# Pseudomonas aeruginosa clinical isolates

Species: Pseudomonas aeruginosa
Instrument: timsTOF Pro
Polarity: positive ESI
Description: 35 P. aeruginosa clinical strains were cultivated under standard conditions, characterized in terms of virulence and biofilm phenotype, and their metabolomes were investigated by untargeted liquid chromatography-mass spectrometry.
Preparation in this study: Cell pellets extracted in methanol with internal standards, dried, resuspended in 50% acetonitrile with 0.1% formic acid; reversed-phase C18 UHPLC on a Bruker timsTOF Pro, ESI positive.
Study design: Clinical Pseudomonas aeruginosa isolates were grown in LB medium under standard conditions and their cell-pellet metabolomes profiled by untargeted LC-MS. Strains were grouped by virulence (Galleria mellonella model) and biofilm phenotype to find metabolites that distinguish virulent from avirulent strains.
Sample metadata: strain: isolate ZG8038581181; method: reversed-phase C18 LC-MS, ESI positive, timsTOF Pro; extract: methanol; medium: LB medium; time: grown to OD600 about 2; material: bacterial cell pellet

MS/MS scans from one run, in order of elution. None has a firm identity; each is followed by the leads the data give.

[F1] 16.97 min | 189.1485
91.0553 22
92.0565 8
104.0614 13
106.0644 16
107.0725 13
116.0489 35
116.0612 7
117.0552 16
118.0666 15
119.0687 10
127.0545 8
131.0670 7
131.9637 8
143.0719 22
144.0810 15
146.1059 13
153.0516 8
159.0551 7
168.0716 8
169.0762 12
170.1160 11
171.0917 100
Ion formula probably C10H21O3+. This scan alone may not settle the call.

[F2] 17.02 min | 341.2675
55.0183 29 C3H3O+
55.0523 7
67.0529 12
69.0692 45 C5H9+
77.0057 21
83.0486 12 C5H7O+
83.0845 48
83.1081 9
85.0325 11
93.0714 10
95.0886 11
97.0642 20 C6H9O+
98.0638 11
107.0865 26 C8H11+
111.0797 14 C7H11O+
116.0495 8
119.0769 11
121.1006 11 C9H13+
128.0665 15
130.0647 13
131.1176 19
133.0995 6
135.0865 13
135.1155 11
146.0619 12
153.1283 100 C10H17O+
154.1232 5
156.9538 9
171.1383 16 C10H19O2+
172.1001 5
185.0809 11 C9H13O4+
188.0695 9
196.0774 8
238.1235 5
239.0676 10
341.2655 28 precursor
Ion formula probably C20H37O4+. This ion alone may not settle the call.

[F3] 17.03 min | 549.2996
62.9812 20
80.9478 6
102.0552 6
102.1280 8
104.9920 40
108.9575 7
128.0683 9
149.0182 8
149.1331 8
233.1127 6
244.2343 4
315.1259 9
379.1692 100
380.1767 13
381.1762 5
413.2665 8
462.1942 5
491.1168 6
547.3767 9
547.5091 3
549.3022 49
Low-mass fragments fit 149.1331 C11H17+, 102.1280 C6H16N+, 102.0552 C4H8NO2+.
